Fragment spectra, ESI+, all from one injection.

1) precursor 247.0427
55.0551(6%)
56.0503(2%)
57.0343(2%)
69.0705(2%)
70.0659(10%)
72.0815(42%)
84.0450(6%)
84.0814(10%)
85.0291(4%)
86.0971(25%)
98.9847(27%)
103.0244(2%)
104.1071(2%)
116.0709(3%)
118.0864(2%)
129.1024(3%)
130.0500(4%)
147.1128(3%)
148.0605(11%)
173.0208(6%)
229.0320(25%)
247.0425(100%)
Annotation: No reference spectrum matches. Formula: undetermined. Mass differences fit H2O to 229.0320. Low-mass fragments fit 85.0291 C4H5O2+, 84.0450 C4H6NO+. Energy setting: 27.5.

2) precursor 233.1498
56.0504(17%) = C3H6N+
57.0344(2%)
58.0660(4%)
72.0816(5%) = C4H10N+
74.0608(100%) = C3H8NO+
84.0452(3%)
86.0971(21%) = C5H12N+
132.1020(19%) = C6H14NO2+
134.0811(3%)
187.1442(11%) = C9H19N2O2+ (CH2O2 lost)
215.1393(5%) = C10H19N2O3+ (H2O lost)
233.1494(14%) = C10H21N2O4+ (precursor)
Annotation: Ion C10H21N2O4+, likely [M+H]+ of C10H20N2O4; structure open. Likely class: Carboxylic acids and derivatives. (p = 0.99). Energy setting: 27.5.
Candidates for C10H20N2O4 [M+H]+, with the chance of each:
  Threonylleucine, CC(C)CC(NC(=O)C(N)C(C)O)C(=O)O: 0.30
  Thr-Ile, CCC(C)C(NC(=O)C(N)C(C)O)C(=O)O: 0.10
  none of these: 0.60

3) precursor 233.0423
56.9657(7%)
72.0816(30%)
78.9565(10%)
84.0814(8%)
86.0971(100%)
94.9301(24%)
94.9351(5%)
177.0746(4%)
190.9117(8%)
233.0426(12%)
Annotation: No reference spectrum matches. Formula: undetermined. Low-mass fragments fit 84.0814 C5H10N+. Energy setting: 27.5.

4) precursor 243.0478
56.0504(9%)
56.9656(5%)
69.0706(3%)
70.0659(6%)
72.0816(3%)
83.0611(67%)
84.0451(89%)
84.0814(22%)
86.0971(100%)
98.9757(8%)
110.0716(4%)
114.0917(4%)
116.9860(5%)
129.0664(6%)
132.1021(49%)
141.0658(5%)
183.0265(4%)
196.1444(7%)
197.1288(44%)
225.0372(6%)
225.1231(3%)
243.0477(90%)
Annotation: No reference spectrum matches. Formula: undetermined. Energy setting: 27.5.

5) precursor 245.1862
86.0971(100%) = C5H12N+
132.1021(5%) = C6H14NO2+
199.1806(3%)
245.1861(7%) = C12H25N2O3+ (precursor)
Annotation: Tentatively H-Leu-Ile-OH, CCC(C)C(NC(=O)C(N)CC(C)C)C(=O)O or a related isomer (C12H24N2O3, [M+H]+). Likely class: Carboxylic acids and derivatives. (p = 0.52). Energy setting: 27.5.
Candidates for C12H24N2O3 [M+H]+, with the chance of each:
  Isoleucylisoleucine, CCC(C)C(N)C(=O)NC(C(=O)O)C(C)CC: 0.06
  Leucylleucine, CC(C)CC(N)C(=O)NC(CC(C)C)C(=O)O: 0.05
  H-Leu-Ile-OH, CCC(C)C(NC(=O)C(N)CC(C)C)C(=O)O: 0.05
  H-Ile-Leu-OH, CCC(C)C(N)C(=O)NC(CC(C)C)C(=O)O: 0.04
  none of these: 0.80

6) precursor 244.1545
70.0660(3%)
79.0550(4%)
84.0814(12%) = C5H10N+
94.0655(3%)
96.0813(32%) = C6H10N+
112.0511(2%)
114.0917(100%) = C6H12NO+
119.0192(3%)
128.1074(4%)
178.0105(3%)
220.0215(4%)
221.0083(7%)
244.1540(46%) = C12H22NO4+ (precursor)
Annotation: Tentative composition C12H22NO4+. (p = 0.87). Energy setting: 27.5.

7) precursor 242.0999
70.0657(1%) = C4H8N+
98.9756(1%)
112.0372(6%) = C3H7NNaO2+
116.9861(1%)
153.0522(6%) = C6H10NaO3+ (C3H7NO2 lost)
194.0781(1%) = C8H13NNaO3+ (CH4O2 lost)
224.0891(7%) = C9H15NNaO4+ (H2O lost)
242.0999(100%) = C9H17NNaO5+ (precursor)
Annotation: Likely pantothenic acid, CC(C)(CO)C(O)C(=O)NCCC(=O)O (C9H17NO5, [M+Na]+). (p = 0.85). Energy setting: 27.5.
Candidates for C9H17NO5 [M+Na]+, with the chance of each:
  pantothenic acid, CC(C)(CO)C(O)C(=O)NCCC(=O)O: 0.85
  none of these: 0.15

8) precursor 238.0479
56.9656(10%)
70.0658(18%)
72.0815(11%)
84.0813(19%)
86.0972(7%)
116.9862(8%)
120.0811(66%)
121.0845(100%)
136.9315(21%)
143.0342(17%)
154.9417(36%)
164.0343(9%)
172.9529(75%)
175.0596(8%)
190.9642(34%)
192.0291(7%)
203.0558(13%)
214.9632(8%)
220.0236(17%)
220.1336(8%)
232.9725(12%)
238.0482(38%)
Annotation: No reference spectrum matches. Formula: undetermined. Low-mass fragments fit 143.0342 C6H7O4+, 84.0813 C5H10N+. Energy setting: 27.5.

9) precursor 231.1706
72.0816(13%) = C4H10N+
86.0971(100%) = C5H12N+
118.0867(3%)
185.1646(3%)
231.1702(7%) = C11H23N2O3+ (precursor)
Annotation: Tentatively H-Ile-Val-OH, CCC(C)C(N)C(=O)NC(C(=O)O)C(C)C or a related isomer (C11H22N2O3, [M+H]+). Likely class: Carboxylic acids and derivatives. (p = 0.52). Energy setting: 27.5.
Candidates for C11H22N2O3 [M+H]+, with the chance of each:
  H-Ile-Val-OH, CCC(C)C(N)C(=O)NC(C(=O)O)C(C)C: 0.52
  Leucylvaline, CC(C)CC(N)C(=O)NC(C(=O)O)C(C)C: 0.06
  none of these: 0.42

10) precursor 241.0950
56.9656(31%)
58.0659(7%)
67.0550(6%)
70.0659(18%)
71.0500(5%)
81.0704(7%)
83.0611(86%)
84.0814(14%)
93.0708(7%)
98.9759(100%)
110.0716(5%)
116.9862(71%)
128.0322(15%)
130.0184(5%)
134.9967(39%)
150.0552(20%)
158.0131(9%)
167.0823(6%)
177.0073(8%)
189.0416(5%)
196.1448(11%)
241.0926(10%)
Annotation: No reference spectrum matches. Formula: undetermined. Low-mass fragments fit 110.0716 C5H8N3+, 84.0814 C5H10N+, 81.0704 C6H9+. Energy setting: 27.5.

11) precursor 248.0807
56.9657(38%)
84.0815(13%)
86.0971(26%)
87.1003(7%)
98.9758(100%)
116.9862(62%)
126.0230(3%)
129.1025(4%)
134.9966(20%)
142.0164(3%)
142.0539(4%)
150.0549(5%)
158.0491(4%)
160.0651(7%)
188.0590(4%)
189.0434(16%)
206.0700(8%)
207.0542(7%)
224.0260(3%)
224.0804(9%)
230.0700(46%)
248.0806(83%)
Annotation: Reads as calcium adduct ion (CaC8H18NO5+). (p = 0.68). Energy setting: 27.5.

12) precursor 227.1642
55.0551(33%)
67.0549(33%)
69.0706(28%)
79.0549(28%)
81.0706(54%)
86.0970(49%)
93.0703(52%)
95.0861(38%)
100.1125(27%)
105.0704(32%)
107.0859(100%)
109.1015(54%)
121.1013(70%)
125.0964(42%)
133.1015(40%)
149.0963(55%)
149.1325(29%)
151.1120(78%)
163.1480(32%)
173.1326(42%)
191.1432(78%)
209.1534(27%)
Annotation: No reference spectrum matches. Formula: undetermined. Mass differences fit H2O to 209.1534, 2 H2O to 191.1432, 3 H2O to 173.1326, CH2O2 + H2O to 163.1480. Low-mass fragments fit 163.1480 C12H19+, 151.1120 C10H15O+, 149.1325 C11H17+, 125.0964 C8H13O+, 121.1013 C9H13+, 109.1015 C8H13+, 107.0859 C8H11+, 95.0861 C7H11+, 93.0703 C7H9+. Energy setting: 27.5.

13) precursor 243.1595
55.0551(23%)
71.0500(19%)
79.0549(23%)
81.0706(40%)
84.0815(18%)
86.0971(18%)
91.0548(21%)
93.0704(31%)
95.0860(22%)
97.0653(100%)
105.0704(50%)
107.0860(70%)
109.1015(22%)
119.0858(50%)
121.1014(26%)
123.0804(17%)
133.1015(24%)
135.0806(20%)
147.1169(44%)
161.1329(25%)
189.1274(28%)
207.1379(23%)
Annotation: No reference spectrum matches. Formula: undetermined. Mass differences fit 2 H2O to 207.1379, 3 H2O to 189.1274. Low-mass fragments fit 123.0804 C8H11O+, 121.1014 C9H13+, 109.1015 C8H13+, 107.0860 C8H11+, 97.0653 C6H9O+, 95.0860 C7H11+, 93.0704 C7H9+. Energy setting: 27.5.

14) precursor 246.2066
57.0344(6%) = C3H5O+
67.0551(3%) = C5H7+
69.0707(2%) = C5H9+
70.0658(1%)
71.0500(20%) = C4H7O+
72.0815(5%) = C4H10N+
79.0549(2%) = C6H7+
81.0706(5%) = C6H9+
84.0814(2%) = C5H10N+
85.0653(1%)
91.0547(1%) = C7H7+
93.0704(4%) = C7H9+
95.0861(3%) = C7H11+
97.0654(2%) = C6H9O+
98.0970(10%) = C6H12N+
99.0810(3%) = C6H11O+
105.0703(1%) = C8H9+
107.0860(1%) = C8H11+
113.0965(2%) = C7H13O+
142.1228(4%) = C8H16NO+
228.1958(8%) = C13H26NO2+ (H2O lost)
246.2065(100%) = C13H28NO3+ (precursor)
Annotation: Ion C13H28NO3+, likely [M+H]+ of C13H27NO3; structure open. (p = 0.82). Energy setting: 27.5.

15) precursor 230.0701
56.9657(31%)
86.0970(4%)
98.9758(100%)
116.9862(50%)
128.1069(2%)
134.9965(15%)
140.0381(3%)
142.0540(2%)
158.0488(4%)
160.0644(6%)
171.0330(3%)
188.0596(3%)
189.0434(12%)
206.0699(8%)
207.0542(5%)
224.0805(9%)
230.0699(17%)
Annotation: Reads as calcium adduct ion (CaC8H16NO4+). (p = 0.90). Energy setting: 27.5.

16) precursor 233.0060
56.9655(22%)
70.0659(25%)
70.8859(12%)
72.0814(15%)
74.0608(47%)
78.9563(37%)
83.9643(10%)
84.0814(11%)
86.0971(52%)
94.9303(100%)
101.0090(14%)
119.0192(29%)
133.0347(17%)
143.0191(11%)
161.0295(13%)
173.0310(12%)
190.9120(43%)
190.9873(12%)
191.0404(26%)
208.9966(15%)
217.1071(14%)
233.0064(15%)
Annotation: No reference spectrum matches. Formula: undetermined. Energy setting: 27.5.

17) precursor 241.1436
55.0551(17%) = C4H7+
67.0551(17%) = C5H7+
69.0343(52%) = C4H5O+
69.0707(32%) = C5H9+
81.0706(28%) = C6H9+
83.0498(33%) = C5H7O+
83.0862(19%) = C6H11+
85.0654(18%) = C5H9O+
87.0447(21%) = C4H7O2+
93.0704(44%) = C7H9+
95.0860(26%) = C7H11+
101.0602(18%) = C5H9O2+
107.0860(17%) = C8H11+
111.0808(46%) = C7H11O+
129.0547(24%) = C6H9O3+
129.0911(29%) = C7H13O2+
139.0754(17%) = C8H11O2+
143.0704(17%) = C7H11O3+ (C6H10O lost)
157.0860(37%) = C8H13O3+ (C5H8O lost)
177.1275(19%) = C12H17O+ (CH2O2 + H2O lost)
195.1381(34%) = C12H19O2+ (CH2O2 lost)
241.1434(100%) = C13H21O4+ (precursor)
Annotation: Ion C13H21O4+, likely [M+H]+ of C13H20O4; structure open. (p = 0.90). Energy setting: 27.5.

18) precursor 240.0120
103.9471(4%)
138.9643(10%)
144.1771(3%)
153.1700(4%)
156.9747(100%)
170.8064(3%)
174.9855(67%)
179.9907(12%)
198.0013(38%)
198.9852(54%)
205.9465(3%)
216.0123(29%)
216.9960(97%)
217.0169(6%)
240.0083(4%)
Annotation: Likely inorganic or metal-containing ion. (p = 0.80). Energy setting: 27.5.

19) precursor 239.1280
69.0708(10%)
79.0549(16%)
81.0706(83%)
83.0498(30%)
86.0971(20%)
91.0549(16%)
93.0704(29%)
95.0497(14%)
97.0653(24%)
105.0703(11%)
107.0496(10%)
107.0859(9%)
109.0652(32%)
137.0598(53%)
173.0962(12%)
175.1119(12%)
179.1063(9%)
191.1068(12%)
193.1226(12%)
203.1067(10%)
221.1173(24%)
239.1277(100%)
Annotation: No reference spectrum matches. Formula: undetermined. Mass differences fit H2O to 221.1173, CH2O2 to 193.1226, CH2O2 + H2O to 175.1119, C6H10O4 to 93.0704. Low-mass fragments fit 109.0652 C7H9O+, 107.0859 C8H11+, 107.0496 C7H7O+, 105.0703 C8H9+, 97.0653 C6H9O+, 95.0497 C6H7O+, 93.0704 C7H9+, 91.0549 C7H7+, 86.0971 C5H12N+, 79.0549 C6H7+. Energy setting: 27.5.

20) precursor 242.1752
57.0345(5%) = C3H5O+
67.0548(2%) = C5H7+
69.0705(3%) = C5H9+
70.0656(1%) = C4H8N+
72.0814(2%) = C4H10N+
79.0549(4%) = C6H7+
81.0705(3%) = C6H9+
85.0290(4%) = C4H5O2+
93.0703(2%) = C7H9+
95.0861(4%) = C7H11+
97.0653(3%) = C6H9O+
98.0969(3%) = C6H12N+
98.9759(4%)
105.0701(2%) = C8H9+
107.0499(2%) = C7H7O+
116.9861(4%)
119.0860(2%) = C9H11+
123.0807(3%) = C8H11O+
133.1011(3%) = C10H13+
134.9967(1%)
224.1644(2%) = C13H22NO2+ (H2O lost)
242.1750(100%) = C13H24NO3+ (precursor)
Annotation: Ion C13H24NO3+, likely [M+H]+ of C13H23NO3; structure open. (p = 0.81). Energy setting: 27.5.

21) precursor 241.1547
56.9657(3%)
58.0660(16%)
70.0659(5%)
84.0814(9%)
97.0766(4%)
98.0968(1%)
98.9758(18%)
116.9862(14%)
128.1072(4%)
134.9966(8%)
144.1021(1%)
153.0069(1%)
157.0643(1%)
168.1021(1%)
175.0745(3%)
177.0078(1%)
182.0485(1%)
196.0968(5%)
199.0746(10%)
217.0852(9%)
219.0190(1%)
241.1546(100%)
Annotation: Tentative composition C12H21N2O3+. The call may need more than this one scan. Energy setting: 27.5.

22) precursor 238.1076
79.0550(2%)
91.0548(2%)
103.0546(4%)
105.0704(18%) = C8H9+
115.0548(3%)
117.0576(6%)
119.0732(5%)
130.0653(7%) = C9H8N+
132.0809(84%) = C9H10N+
135.0806(5%) = C9H11O+
178.0862(5%) = C10H12NO2+ (C2H4O2 lost)
192.1020(100%) = C11H14NO2+ (CH2O2 lost)
238.1075(9%) = C12H16NO4+ (precursor)
Annotation: Tentatively 2-[(2-methoxyacetyl)amino]-3-phenylpropanoic acid, COCC(=O)NC(Cc1ccccc1)C(=O)O or a related isomer (C12H15NO4, [M+H]+). Likely class: Carboxylic acids and derivatives. (p = 0.51). Energy setting: 27.5.
Candidates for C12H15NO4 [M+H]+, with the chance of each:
  2-[(2-methoxyacetyl)amino]-3-phenylpropanoic acid, COCC(=O)NC(Cc1ccccc1)C(=O)O: 0.34
  N-lactoyl-phenylalanine, CC(O)C(=O)NC(Cc1ccccc1)C(=O)O: 0.05
  none of these: 0.61

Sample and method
Study organism: Pinellia ternata
MS platform: Q Exactive
Project: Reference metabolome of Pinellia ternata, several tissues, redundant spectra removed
